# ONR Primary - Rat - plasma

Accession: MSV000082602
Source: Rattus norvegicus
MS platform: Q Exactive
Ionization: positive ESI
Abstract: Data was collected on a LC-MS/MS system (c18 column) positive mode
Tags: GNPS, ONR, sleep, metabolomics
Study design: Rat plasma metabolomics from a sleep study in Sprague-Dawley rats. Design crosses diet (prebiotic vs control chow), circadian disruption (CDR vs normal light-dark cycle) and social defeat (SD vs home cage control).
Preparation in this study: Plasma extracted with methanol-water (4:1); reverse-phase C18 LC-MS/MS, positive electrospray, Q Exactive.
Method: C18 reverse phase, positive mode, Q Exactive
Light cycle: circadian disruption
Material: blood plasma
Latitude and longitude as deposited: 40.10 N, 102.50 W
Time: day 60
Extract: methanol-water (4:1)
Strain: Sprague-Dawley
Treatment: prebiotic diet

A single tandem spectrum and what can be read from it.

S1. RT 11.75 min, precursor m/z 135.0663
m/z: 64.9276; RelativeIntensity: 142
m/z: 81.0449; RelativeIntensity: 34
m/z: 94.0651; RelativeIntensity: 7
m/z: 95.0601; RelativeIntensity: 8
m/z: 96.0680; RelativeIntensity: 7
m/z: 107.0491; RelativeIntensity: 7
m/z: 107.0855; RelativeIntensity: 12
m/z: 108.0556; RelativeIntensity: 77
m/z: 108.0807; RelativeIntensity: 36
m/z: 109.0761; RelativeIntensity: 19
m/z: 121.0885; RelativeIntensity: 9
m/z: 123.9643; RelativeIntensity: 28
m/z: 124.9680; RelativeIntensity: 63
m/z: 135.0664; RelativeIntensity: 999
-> Losses from the precursor: HCN to 108.0556. Peaks explained: 108.0556 C5H6N3+, 95.0601 C5H7N2+, 81.0449 C4H5N2+. Best ion formula, uncertain: C6H7N4+.
